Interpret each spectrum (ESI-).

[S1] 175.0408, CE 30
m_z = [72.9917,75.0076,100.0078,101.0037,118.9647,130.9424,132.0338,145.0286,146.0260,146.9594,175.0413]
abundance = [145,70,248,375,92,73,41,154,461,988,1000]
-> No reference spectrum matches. Formula: undetermined. Mass differences fit CH2O to 145.0286, C2H5NO2 to 100.0078. Elutes at 51 s.

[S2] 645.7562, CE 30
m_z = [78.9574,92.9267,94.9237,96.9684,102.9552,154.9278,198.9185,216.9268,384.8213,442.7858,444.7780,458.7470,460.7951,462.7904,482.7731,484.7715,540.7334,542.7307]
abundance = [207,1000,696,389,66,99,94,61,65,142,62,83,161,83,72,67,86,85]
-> Reads as inorganic or metal-containing ion. Confidence 0.65. Elutes at 67 s.

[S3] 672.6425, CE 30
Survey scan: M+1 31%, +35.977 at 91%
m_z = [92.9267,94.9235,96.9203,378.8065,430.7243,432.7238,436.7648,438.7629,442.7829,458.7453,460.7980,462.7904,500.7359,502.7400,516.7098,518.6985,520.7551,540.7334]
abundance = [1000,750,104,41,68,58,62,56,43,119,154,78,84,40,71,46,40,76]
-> Reads as inorganic or metal-containing ion. Confidence 0.65. Elutes at 68 s.

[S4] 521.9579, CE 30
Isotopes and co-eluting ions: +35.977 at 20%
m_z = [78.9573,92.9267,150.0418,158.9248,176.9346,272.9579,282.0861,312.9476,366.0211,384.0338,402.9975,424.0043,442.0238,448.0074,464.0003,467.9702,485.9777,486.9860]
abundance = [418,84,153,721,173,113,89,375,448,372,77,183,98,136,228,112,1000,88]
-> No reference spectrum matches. Formula: undetermined. Mass differences fit HCl to 485.9777. Elutes at 89 s.

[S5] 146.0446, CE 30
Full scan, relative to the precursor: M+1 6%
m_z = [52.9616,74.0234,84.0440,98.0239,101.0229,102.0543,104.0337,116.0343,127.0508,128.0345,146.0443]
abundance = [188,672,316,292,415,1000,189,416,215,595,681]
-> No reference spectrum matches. Formula: undetermined. Mass differences fit CH2O to 116.0343, C2H2O to 104.0337, CO2 to 102.0543, CH3NO to 101.0229. Elutes at 92 s.

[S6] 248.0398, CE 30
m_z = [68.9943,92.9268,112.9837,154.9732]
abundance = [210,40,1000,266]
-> Reads as inorganic or metal-containing ion. Confidence 0.65. Elutes at 96 s.

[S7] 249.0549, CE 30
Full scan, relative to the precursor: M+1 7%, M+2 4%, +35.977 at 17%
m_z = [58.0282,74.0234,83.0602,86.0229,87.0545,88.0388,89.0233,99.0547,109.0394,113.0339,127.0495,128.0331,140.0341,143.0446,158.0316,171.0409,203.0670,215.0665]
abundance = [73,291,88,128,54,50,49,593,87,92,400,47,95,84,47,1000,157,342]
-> C8H13N2O5S-; most likely C8H14N2O5S as [M-H]-. No structure assigned. Likely class: Carboxylic acids and derivatives. Confidence 0.98. Elutes at 179 s.
Fragment ions: m/z 215.0665 C8H11N2O5- (H2S lost) | m/z 143.0446 C5H7N2O3- | m/z 140.0341 C6H6NO3- | m/z 127.0495 C5H7N2O2- | m/z 113.0339 C4H5N2O2- | m/z 109.0394 C5H5N2O- | m/z 99.0547 C4H7N2O- | m/z 89.0233 C3H5O3- | m/z 88.0388 C3H6NO2- | m/z 83.0602 C4H7N2- | m/z 74.0234 C2H4NO2-
Candidates for C8H14N2O5S [M-H]-, with the chance of each: CC(O)C(=O)NC(CS)C(=O)NCC(=O)O (in silico), p=0.17 | none of these, p=0.83

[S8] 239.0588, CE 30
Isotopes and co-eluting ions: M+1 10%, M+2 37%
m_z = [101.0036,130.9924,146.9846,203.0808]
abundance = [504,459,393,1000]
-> Likely Tryptophan, NC(Cc1c[nH]c2ccccc12)C(=O)O (C11H12N2O2, [M+Cl]-). Likely class: Indoles and derivatives. Another ion of the same compound would help confirm this. Confidence 0.86. Elutes at 301 s.
Fragment ions: m/z 203.0808 C11H11N2O2- (HCl lost)

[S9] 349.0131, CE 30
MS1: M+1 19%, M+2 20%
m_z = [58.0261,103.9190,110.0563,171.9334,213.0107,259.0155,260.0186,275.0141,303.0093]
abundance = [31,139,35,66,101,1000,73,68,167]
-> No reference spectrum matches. Formula candidates: C14H9N2O7S- (42% of fragment height). Elutes at 302 s.

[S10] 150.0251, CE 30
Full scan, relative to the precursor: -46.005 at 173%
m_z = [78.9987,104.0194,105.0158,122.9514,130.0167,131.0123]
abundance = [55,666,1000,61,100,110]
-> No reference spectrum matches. Formula: undetermined. Mass differences fit HF to 130.0167, CH2O2 to 104.0194. Elutes at 441 s.

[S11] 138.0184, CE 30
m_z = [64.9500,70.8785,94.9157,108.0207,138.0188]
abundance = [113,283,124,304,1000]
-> Reads as inorganic or metal-containing ion. Confidence 0.65. Elutes at 510 s.

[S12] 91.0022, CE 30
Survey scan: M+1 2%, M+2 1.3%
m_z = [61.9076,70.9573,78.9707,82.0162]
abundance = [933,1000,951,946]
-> Reads as inorganic or metal-containing ion. Confidence 0.65. Elutes at 516 s.

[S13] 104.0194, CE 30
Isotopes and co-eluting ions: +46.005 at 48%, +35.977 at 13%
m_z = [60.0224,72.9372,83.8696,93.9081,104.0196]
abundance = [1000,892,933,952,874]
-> Reads as inorganic or metal-containing ion. Confidence 0.65. Elutes at 617 s.

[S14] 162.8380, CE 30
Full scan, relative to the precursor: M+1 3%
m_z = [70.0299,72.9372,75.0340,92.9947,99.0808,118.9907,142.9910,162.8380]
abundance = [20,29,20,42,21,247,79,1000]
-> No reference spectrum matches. Formula: undetermined. Elutes at 618 s.

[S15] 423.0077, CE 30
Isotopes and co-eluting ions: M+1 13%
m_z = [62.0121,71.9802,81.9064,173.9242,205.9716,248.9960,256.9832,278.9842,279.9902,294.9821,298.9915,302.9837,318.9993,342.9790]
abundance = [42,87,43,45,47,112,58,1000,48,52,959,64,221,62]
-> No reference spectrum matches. Formula candidates: C15H11N4O7S2- (86% of fragment height). Elutes at 733 s.

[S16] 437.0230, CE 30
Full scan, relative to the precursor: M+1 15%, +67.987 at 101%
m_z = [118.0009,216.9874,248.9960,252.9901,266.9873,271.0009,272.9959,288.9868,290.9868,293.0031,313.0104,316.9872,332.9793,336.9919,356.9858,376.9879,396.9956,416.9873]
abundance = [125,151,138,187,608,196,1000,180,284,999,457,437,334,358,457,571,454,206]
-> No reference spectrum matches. Formula candidates: C16H13N4O7S2- (85% of fragment height). Elutes at 814 s.

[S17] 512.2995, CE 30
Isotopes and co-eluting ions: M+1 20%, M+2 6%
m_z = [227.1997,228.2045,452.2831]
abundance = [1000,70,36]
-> Tentatively the lipid LPC 14:0 (C22H46NO7P, [M+HCOO]-). Confidence 0.66. Elutes at 980 s.
Fragment ions: m/z 227.1997 C14H27O2-

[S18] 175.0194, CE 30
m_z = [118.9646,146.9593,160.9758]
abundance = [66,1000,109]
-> Reads as inorganic or metal-containing ion. Confidence 0.80. Elutes at 1126 s.

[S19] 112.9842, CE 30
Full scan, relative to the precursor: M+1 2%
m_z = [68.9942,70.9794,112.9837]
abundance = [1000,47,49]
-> C2F3O2-; most likely C2HF3O2 as [M-H]-. No structure assigned. Likely class: Carboxylic acids and derivatives. Confidence 0.81. Elutes at 1131 s.
Fragment ions: m/z 112.9837 C2F3O2- precursor | m/z 68.9942 CF3- (CO2 lost)
Candidates for C2HF3O2 [M-H]-, with the chance of each: Trifluoroacetic acid, O=C(O)C(F)(F)F, p=0.30 | 2,2-difluoro-2-hydroxyacetyl fluoride, O=C(F)C(O)(F)F, p=0.04 | none of these, p=0.66

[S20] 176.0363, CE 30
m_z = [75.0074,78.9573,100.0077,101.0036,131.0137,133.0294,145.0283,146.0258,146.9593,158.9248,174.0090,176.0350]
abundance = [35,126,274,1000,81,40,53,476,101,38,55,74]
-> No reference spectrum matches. Formula: undetermined. Mass differences fit CH2O to 146.0258, C2H5NO2 to 101.0036. Elutes at 1214 s.

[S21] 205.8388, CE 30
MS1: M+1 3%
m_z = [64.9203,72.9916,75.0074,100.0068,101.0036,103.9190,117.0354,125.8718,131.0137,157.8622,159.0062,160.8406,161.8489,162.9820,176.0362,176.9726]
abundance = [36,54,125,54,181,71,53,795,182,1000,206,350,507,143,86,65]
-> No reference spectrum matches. Formula: undetermined. Mass differences fit CO2 to 161.8489. Elutes at 1256 s.

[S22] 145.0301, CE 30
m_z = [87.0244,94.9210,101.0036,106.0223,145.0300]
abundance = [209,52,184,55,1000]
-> Best ion formula, uncertain: C2H5N6S-. Elutes at 1300 s.

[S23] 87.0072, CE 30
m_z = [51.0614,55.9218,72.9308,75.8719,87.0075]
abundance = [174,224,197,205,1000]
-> Reads as inorganic or metal-containing ion. Confidence 0.65. Elutes at 1335 s.

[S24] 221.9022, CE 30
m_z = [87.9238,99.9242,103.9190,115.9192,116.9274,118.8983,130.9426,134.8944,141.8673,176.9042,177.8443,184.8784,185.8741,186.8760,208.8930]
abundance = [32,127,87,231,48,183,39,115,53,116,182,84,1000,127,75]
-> Reads as inorganic or metal-containing ion. Confidence 0.80. Elutes at 1339 s.

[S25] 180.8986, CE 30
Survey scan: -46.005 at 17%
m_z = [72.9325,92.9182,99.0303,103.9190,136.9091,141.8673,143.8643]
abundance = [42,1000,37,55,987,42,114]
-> Reads as inorganic or metal-containing ion. Confidence 0.80. Elutes at 1377 s.

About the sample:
Source: Homo sapiens
Acquired on: Agilent 6545 QTOF
Strain: MDA-MB-231
Material: breast cancer cells
Extract: 80% methanol
Genotype: control (empty vector)
This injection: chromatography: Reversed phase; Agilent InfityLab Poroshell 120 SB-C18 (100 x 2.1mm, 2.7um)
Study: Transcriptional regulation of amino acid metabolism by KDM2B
